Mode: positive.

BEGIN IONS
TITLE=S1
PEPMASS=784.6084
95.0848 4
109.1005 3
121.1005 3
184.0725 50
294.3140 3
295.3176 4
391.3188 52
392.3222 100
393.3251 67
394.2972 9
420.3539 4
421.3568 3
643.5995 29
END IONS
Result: Ion formula probably C45H85NO7P+. What was isolated is the M+2 isotope of that ion. (p = 0.64). tR 3764 s.

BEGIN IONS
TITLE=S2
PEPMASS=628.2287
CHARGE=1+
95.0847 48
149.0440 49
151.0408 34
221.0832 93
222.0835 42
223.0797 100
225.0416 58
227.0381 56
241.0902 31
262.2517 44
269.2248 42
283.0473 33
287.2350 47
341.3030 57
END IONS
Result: Small ions: 95.0847 C7H11+. No formula scored well. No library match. tR 3767 s.

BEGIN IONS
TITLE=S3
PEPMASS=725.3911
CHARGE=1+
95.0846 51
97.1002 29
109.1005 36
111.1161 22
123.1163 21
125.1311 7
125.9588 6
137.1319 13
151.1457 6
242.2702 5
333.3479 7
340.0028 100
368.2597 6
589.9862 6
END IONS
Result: Small ions: 137.1319 C10H17+, 125.1311 C9H17+, 123.1163 C9H15+, 111.1161 C8H15+, 109.1005 C8H13+, 97.1002 C7H13+, 95.0846 C7H11+. No formula scored well. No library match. tR 3780 s.

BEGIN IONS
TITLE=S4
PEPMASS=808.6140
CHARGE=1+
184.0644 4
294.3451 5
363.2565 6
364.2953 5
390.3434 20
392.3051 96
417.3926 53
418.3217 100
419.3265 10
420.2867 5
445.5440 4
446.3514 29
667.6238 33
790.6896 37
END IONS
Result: Ion formula C47H87NO7P+; adduct and structure open. Likely class: Glycerophospholipids. This scan alone may not settle the call. (p = 0.94). tR 3783 s.
Peak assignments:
  417.3926 C25H53O4+
  364.2953 C19H43NO3P+

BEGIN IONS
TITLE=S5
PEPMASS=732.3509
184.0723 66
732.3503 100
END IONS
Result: Tentative formulas, best first: C36H55NNaO13+ (score 0.16, explains 64%). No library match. tR 3788 s.

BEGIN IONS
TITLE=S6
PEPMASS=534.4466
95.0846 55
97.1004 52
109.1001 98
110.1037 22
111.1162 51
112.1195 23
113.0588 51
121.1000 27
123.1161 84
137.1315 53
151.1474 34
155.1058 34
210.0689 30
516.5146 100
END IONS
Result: Ion formula C33H60NO4+; adduct and structure open. (p = 0.96). tR 3798 s.
Peak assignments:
  155.1058 C9H15O2+
  151.1474 C11H19+
  137.1315 C10H17+
  123.1161 C9H15+
  121.1000 C9H13+
  113.0588 C6H9O2+
  111.1162 C8H15+
  109.1001 C8H13+
  97.1004 C7H13+
  95.0846 C7H11+

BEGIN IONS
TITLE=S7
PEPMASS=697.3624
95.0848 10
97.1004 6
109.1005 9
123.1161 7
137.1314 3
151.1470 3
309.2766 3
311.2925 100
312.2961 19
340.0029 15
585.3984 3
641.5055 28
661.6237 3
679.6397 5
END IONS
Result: Small ions: 123.1161 C9H15+, 109.1005 C8H13+, 97.1004 C7H13+, 95.0848 C7H11+. No formula scored well. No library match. tR 3800 s.

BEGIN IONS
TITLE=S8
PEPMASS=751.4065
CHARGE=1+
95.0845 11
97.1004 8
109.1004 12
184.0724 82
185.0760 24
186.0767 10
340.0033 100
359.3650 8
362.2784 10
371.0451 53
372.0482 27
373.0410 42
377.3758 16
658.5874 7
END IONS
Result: Small ions: 109.1004 C8H13+, 97.1004 C7H13+, 95.0845 C7H11+. No formula scored well. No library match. tR 3804 s.

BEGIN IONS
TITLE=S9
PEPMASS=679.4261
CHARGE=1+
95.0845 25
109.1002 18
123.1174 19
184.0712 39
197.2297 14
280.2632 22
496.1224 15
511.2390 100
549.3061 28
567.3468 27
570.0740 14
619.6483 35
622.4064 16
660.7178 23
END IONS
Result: Small ions: 109.1002 C8H13+, 95.0845 C7H11+. No formula scored well. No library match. tR 3809 s.

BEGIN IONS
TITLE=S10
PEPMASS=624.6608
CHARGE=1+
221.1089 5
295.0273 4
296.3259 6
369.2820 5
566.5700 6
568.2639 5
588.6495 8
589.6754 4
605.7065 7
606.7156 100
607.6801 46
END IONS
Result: Ion formula C41H86NO2+; adduct and structure open. This scan alone may not settle the call. tR 3812 s.

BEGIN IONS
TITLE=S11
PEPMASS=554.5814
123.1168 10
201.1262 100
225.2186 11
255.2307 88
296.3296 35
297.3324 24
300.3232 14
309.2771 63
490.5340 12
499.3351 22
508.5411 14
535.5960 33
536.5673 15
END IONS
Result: Ion formula probably C36H76NO2+. This scan alone may not settle the call. tR 3820 s.

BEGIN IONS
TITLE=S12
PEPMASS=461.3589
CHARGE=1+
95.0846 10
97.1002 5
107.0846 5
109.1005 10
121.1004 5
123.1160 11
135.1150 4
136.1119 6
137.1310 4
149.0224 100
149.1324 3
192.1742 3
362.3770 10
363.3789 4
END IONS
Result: Likely formula C29H48O4 ([M+H]+, ion C29H49O4+). Likely class: Benzene and substituted derivatives. (p = 0.87). tR 3824 s.
Possible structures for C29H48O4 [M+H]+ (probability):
  1-O-decyl 2-O-undecyl benzene-1,2-dicarboxylate, CCCCCCCCCCCOC(=O)c1ccccc1C(=O)OCCCCCCCCCC: 0.19
  2-henicosoxycarbonylbenzoic acid, CCCCCCCCCCCCCCCCCCCCCOC(=O)c1ccccc1C(=O)O: 0.07
  1-O-decyl 2-O-(9-methyldecyl) benzene-1,2-dicarboxylate, CCCCCCCCCCOC(=O)c1ccccc1C(=O)OCCCCCCCCC(C)C: 0.03
  something else: 0.71
Peak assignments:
  149.0224 C8H5O3+
  123.1160 C9H15+
  121.1004 C9H13+
  109.1005 C8H13+
  107.0846 C8H11+
  97.1002 C7H13+
  95.0846 C7H11+

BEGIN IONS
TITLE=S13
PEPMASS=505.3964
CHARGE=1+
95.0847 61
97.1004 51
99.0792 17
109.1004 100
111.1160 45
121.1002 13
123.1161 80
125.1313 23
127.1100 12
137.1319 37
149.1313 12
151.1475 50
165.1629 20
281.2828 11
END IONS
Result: Small ions: 165.1629 C12H21+, 151.1475 C11H19+, 149.1313 C11H17+, 137.1319 C10H17+, 125.1313 C9H17+, 123.1161 C9H15+, 121.1002 C9H13+, 111.1160 C8H15+, 109.1004 C8H13+, 97.1004 C7H13+, 95.0847 C7H11+. No formula scored well. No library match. tR 3829 s.

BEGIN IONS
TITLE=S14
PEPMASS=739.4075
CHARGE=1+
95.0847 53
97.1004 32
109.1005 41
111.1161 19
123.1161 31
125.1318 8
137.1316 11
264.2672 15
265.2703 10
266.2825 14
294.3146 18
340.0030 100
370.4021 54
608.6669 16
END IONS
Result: Small ions: 137.1316 C10H17+, 125.1318 C9H17+, 123.1161 C9H15+, 111.1161 C8H15+, 109.1005 C8H13+, 97.1004 C7H13+, 95.0847 C7H11+. No formula scored well. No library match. tR 3841 s.

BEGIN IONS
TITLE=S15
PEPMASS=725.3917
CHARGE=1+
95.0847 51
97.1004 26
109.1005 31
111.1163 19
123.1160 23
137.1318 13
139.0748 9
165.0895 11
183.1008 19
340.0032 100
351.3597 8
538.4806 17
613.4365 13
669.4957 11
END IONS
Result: Small ions: 139.0748 C8H11O2+, 137.1318 C10H17+, 123.1160 C9H15+, 111.1163 C8H15+, 109.1005 C8H13+, 97.1004 C7H13+, 95.0847 C7H11+. No formula scored well. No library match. tR 3843 s.

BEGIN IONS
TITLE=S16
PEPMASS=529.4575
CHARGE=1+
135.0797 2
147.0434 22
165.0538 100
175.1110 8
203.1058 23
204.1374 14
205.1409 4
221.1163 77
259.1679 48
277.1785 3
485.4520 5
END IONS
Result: [M+H]+ of C35H60O3; a weak lead is CCCCCCCCCCCCCCCCCCOC(=O)C=Cc1cc(C(C)(C)C)c(O)c(C(C)(C)C)c1 or something close to it. (p = 0.70). tR 3843 s.
Possible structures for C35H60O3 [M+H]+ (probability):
  CCCCCCCCCCCCCCCCCCOC(=O)C=Cc1cc(C(C)(C)C)c(O)c(C(C)(C)C)c1: 0.70
  something else: 0.30
Peak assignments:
  259.1679 C17H23O2+
  221.1163 C13H17O3+
  203.1058 C13H15O2+
  175.1110 C12H15O+
  165.0538 C9H9O3+
  147.0434 C9H7O2+

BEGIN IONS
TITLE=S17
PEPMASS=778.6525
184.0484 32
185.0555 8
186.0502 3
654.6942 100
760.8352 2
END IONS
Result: Ion formula probably C44H91NO7P+. What was isolated is the M+2 isotope of that ion. tR 3849 s.

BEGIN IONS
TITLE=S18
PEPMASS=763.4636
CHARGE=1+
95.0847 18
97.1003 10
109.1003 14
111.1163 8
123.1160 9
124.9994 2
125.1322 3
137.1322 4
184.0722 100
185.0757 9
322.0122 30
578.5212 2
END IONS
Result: Small ions: 123.1160 C9H15+, 111.1163 C8H15+, 109.1003 C8H13+, 97.1003 C7H13+, 95.0847 C7H11+. No formula scored well. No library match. tR 3849 s.

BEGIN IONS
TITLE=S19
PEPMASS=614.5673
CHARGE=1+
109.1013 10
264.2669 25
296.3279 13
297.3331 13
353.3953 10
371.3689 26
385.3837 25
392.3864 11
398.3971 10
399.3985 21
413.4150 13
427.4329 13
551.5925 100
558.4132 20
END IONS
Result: Ion formula probably C37H76NO5+. This scan alone may not settle the call. Much of the strong signal is not assigned to this ion. tR 3855 s.

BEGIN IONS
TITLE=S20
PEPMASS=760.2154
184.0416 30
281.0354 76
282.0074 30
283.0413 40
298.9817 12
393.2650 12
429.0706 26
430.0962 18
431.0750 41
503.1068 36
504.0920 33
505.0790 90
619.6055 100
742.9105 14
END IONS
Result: Reads as siloxane background ion. This scan alone may not settle the call. (p = 0.93). tR 3856 s.

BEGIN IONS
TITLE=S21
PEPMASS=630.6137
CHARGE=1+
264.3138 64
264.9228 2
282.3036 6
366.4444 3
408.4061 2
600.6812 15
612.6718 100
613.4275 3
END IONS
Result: Ion formula C42H80NO2+; adduct and structure open. This scan alone may not settle the call. Much of the strong signal is not assigned to this ion. tR 3879 s.

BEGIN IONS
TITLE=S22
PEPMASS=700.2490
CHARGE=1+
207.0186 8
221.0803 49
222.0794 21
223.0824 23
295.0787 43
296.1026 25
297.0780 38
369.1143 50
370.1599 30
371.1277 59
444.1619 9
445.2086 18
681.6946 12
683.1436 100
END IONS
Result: Reads as siloxane background ion. This scan alone may not settle the call. (p = 0.93). tR 3879 s.

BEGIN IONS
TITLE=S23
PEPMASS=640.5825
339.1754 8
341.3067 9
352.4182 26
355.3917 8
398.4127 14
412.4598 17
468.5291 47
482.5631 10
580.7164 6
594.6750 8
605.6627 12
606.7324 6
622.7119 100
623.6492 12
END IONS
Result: Ion formula probably C39H78NO5+. tR 3880 s.

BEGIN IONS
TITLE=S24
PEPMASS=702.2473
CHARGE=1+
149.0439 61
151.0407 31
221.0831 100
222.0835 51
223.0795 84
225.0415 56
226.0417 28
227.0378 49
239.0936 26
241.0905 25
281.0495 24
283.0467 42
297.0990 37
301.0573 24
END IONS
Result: No formula scored well. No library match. tR 3884 s.

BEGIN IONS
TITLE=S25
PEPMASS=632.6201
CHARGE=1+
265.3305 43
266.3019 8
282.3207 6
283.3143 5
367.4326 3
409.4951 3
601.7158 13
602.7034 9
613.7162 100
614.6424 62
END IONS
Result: Ion formula probably C42H80NO2+. What was isolated is the M+2 isotope of that ion. tR 3888 s.

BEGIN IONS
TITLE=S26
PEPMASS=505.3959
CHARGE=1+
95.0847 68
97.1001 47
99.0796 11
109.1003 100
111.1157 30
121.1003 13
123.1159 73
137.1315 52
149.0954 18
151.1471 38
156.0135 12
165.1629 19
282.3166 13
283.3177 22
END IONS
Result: Tentative formulas, best first: C30H53N2O4+ (score 0.69, explains 72%). The first would be C30H52N2O4 as [M+H]+. If C30H53N2O4+: fragments: 165.1629 C12H21+, 151.1471 C11H19+, 149.0954 C10H13O+, 137.1315 C10H17+, 123.1159 C9H15+, 121.1003 C9H13+, 111.1157 C8H15+, 109.1003 C8H13+, 99.0796 C6H11O+, 97.1001 C7H13+, 95.0847 C7H11+. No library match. tR 3894 s.

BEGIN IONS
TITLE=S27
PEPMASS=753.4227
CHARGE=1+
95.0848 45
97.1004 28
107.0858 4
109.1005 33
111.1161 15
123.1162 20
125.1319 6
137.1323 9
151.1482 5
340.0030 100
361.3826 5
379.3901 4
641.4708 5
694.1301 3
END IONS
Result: Small ions: 137.1323 C10H17+, 125.1319 C9H17+, 123.1162 C9H15+, 111.1161 C8H15+, 109.1005 C8H13+, 97.1004 C7H13+, 95.0848 C7H11+. No formula scored well. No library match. tR 3897 s.

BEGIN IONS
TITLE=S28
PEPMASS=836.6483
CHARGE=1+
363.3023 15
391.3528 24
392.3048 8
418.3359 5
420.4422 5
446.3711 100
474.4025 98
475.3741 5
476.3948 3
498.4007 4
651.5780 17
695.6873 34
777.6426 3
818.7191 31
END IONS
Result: Ion formula probably C49H91NO7P+. This scan alone may not settle the call. (p = 0.77). tR 3900 s.
Peak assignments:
  651.5780 C41H80O3P+
  475.3741 C30H51O4+
  474.4025 C27H57NO3P+
  446.3711 C29H50O3+•
  363.3023 C27H39+

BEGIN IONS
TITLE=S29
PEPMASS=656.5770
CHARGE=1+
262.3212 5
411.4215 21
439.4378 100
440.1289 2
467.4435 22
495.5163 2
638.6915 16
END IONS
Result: Ion formula probably C39H78NO6+. This scan alone may not settle the call. tR 3916 s.

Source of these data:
Species: Homo sapiens
Acquired on: LTQ Orbitrap Velos
Time: 24 h
Method: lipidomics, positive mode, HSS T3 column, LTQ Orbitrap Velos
Treatment: mock infection
Extract: MPLEx chloroform phase (lipids)
Material: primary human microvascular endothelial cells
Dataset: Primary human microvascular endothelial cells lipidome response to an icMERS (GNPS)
Tags: omics, lipidomics, MERS-CoV
